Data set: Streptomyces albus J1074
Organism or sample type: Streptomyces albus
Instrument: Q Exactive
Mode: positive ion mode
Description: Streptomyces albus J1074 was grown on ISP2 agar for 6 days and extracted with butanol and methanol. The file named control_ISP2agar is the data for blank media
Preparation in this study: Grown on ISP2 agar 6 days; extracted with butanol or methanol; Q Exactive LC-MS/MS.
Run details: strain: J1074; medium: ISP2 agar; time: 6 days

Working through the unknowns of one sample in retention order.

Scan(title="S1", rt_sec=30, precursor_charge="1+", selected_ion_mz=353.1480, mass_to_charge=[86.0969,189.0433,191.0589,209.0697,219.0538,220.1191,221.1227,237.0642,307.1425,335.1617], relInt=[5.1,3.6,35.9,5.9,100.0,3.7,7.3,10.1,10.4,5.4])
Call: Precursor loses CH2O2 to 307.1425. Small ions: 86.0969 C5H12N+.

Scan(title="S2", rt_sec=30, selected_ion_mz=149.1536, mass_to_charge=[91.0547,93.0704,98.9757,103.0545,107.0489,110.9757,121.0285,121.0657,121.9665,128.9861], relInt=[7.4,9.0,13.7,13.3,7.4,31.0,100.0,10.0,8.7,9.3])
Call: Not annotated.

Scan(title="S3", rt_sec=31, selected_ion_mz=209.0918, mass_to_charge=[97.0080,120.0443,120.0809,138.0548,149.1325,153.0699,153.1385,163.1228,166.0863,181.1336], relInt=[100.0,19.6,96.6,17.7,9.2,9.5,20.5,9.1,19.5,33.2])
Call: Precursor loses HNCO to 166.0863. Tentative composition C10H13N2O3+.

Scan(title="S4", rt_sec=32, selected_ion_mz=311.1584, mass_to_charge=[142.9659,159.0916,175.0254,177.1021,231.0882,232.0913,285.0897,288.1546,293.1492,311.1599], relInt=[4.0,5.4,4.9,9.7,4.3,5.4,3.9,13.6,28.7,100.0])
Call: Precursor loses H2O to 293.1492. Small ions: 159.0916 C10H11N2+.

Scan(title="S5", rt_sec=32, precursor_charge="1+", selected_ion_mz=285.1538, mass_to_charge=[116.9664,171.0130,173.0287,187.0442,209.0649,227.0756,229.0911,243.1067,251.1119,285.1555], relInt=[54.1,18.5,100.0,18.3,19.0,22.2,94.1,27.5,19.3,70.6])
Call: Precursor loses C3H6 to 243.1067, C4H8 to 229.0911.

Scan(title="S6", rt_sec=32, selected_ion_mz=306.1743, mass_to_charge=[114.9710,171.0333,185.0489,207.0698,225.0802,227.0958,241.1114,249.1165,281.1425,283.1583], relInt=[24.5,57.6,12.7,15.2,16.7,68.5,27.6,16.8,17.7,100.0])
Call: Likely metal adduct ion.

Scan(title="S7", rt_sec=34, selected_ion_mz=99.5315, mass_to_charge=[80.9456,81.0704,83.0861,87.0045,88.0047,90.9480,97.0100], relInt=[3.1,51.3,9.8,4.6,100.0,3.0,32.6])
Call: No confident match or formula.

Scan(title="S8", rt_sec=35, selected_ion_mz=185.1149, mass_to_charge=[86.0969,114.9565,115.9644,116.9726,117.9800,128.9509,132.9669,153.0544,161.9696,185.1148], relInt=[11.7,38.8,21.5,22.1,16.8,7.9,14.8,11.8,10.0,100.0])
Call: Likely inorganic or metal-containing ion.

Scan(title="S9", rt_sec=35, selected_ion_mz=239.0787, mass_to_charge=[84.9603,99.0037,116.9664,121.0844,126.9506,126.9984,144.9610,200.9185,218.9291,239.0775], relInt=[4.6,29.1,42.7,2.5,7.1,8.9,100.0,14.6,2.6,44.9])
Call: Ion formula C12H12N2NaO2+; adduct and structure open. Another ion of the same compound would help confirm this. Some main peaks are unassigned, so the spectrum may be mixed.

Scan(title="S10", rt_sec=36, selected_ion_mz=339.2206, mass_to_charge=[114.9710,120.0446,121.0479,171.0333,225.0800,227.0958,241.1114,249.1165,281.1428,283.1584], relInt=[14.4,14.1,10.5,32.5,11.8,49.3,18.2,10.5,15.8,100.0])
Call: Likely metal adduct ion.

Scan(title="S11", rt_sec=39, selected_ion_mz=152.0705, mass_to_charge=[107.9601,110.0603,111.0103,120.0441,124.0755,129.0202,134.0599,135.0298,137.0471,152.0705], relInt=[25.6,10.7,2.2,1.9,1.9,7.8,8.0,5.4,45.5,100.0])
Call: Precursor loses H2O to 134.0599, C2H2O to 110.0603. Fragment formulas: 134.0599 C8H8NO+, 124.0755 C7H10NO+, 110.0603 C6H8NO+. Tentatively 4-(Methylamino)benzoic acid, CNc1ccc(C(=O)O)cc1 or a related isomer (C8H9NO2, [M+H]+).
Structure candidates for C8H9NO2 [M+H]+, most likely first: 4-(Methylamino)benzoic acid, CNc1ccc(C(=O)O)cc1 (0.44); something else (0.56)

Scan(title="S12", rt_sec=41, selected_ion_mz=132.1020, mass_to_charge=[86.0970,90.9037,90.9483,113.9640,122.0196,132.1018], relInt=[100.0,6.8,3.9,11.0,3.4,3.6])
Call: Precursor loses CH2O2 to 86.0970. Tentatively Leucine, CC(C)CC(N)C(=O)O or a related isomer (C6H13NO2, [M+H]+). Likely class: Carboxylic acids and derivatives.
Structure candidates for C6H13NO2 [M+H]+, most likely first: Leucine, CC(C)CC(N)C(=O)O (0.60); Isoleucine, CCC(C)C(N)C(=O)O (0.06); something else (0.34)

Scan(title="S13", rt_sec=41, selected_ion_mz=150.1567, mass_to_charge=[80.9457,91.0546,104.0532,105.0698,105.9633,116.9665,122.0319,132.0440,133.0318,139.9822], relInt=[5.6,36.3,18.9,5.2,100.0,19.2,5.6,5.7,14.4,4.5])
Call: No annotation.

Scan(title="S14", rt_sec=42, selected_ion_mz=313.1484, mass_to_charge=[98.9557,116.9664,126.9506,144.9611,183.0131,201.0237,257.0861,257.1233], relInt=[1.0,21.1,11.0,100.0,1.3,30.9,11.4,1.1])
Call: Precursor loses C4H8 to 257.0861. Candidate ion formulas, none certain: C18H27Cl2+ 0.10.

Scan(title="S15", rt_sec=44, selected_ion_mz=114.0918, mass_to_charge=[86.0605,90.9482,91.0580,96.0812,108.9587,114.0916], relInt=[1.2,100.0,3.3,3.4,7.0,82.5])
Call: Tentative composition C6H12NO+. This scan alone may not settle the call.

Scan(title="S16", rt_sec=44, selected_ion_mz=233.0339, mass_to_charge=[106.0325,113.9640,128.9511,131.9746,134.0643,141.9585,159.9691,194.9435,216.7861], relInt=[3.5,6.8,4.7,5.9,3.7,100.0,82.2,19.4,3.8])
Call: Likely inorganic or metal-containing ion.

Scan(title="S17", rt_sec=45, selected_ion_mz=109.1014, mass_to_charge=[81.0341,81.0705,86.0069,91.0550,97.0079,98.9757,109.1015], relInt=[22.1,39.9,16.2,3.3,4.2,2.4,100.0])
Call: Precursor loses C2H4 to 81.0705. Ion formula C8H13+; adduct and structure open.

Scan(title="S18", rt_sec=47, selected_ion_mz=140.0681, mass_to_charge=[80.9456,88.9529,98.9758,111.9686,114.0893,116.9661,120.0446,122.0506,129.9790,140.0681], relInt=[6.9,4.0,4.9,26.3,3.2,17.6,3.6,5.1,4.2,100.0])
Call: Likely inorganic or metal-containing ion. This scan alone may not settle the call.

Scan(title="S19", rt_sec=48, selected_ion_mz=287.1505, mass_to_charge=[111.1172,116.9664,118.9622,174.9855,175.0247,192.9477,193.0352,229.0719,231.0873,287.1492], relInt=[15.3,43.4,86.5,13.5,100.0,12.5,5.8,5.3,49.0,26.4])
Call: Small ions: 111.1172 C8H15+. Candidate ion formulas, none certain: C15H27OS2+ 0.14.

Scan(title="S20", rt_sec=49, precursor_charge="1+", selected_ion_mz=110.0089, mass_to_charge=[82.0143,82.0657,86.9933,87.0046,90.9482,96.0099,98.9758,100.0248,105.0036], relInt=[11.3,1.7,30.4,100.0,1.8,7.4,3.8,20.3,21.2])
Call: Reads as magnesium adduct ion (MgC3H4NO2+).

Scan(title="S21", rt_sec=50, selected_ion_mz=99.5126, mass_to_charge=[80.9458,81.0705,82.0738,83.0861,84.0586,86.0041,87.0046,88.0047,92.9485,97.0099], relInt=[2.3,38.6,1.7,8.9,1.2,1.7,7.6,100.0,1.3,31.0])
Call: Unassigned.

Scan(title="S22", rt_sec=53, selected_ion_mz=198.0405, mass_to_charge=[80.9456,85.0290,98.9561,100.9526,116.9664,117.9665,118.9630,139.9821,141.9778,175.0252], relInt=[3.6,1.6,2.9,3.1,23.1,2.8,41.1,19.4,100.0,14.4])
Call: Likely inorganic or metal-containing ion.

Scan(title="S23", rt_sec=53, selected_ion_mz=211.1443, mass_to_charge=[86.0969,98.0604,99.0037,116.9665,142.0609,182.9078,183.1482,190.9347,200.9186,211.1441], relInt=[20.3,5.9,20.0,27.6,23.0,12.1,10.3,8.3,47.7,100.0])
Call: Ion formula C11H19N2O2+; adduct and structure open.

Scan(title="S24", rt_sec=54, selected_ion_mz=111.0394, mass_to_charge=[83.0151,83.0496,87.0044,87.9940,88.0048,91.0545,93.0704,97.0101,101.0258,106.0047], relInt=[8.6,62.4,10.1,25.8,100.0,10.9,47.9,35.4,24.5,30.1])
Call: No annotation.

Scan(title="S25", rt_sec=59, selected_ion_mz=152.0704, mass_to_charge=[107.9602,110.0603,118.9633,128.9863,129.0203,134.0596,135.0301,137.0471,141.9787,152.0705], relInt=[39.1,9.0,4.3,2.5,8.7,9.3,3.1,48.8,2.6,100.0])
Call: Precursor loses H2O to 134.0596, C2H2O to 110.0603. Tentatively 4-(Methylamino)benzoic acid, CNc1ccc(C(=O)O)cc1 or a related isomer (C8H9NO2, [M+H]+). Likely class: Benzene and substituted derivatives.
Structure candidates for C8H9NO2 [M+H]+, most likely first: 4-(Methylamino)benzoic acid, CNc1ccc(C(=O)O)cc1 (0.45); something else (0.55)

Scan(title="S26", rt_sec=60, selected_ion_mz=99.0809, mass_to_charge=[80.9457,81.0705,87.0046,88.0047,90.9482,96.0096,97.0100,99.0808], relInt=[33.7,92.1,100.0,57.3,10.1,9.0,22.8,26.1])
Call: Precursor loses H2O to 81.0705. Small ions: 81.0705 C6H9+.

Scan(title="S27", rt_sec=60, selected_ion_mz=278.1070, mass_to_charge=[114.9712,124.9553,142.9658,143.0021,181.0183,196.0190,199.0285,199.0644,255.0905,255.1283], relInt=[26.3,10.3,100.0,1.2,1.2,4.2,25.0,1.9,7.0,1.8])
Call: Likely metal adduct ion.

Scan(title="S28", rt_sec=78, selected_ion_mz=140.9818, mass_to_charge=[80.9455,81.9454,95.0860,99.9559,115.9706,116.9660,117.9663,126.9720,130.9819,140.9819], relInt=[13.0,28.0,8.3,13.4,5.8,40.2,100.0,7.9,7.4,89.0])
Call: Likely inorganic or metal-containing ion.

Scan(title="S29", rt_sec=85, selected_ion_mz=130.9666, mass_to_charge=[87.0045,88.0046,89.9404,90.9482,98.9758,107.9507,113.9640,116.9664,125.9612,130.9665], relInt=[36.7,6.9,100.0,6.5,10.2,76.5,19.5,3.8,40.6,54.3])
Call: Likely inorganic or metal-containing ion.

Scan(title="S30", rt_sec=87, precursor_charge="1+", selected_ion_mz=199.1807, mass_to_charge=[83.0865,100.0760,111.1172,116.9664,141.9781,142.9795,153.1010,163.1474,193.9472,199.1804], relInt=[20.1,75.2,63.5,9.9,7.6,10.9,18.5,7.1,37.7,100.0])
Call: Tentative composition C11H23N2O+.
Structure candidates for C11H22N2O [M+H]+, most likely first: Cycluron, CN(C)C(=O)NC1CCCCCCC1 (0.21); something else (0.79)

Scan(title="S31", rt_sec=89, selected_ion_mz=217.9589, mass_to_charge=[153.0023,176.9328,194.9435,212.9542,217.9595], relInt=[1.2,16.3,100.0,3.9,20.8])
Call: Likely inorganic or metal-containing ion.

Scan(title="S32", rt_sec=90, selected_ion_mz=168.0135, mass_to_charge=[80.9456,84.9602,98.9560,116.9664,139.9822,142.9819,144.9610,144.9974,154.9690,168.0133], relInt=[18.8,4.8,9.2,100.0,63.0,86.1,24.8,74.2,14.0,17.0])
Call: Likely inorganic or metal-containing ion.

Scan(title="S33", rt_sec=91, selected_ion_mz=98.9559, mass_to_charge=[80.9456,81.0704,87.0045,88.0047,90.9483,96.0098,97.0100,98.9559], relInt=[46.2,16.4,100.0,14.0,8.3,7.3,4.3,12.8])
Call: Precursor loses H2O to 80.9456.

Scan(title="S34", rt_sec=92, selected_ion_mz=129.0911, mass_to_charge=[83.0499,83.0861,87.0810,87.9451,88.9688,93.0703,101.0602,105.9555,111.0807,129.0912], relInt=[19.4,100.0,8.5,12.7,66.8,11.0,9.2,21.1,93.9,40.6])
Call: Precursor loses H2O to 111.0807, 2 H2O to 93.0703, CH2O2 to 83.0861, C2H6O to 83.0499. Tentative composition C7H13O2+. The call may need more than this one scan.
Structure candidates for C7H12O2 [M+H]+, most likely first: CC1CCC(=O)OC1C (0.11); 5-propyloxolan-2-one, CCCC1CCC(=O)O1 (0.05); 2-methylhexano-6-lactone, CC1CCCCOC1=O (0.03); something else (0.81)
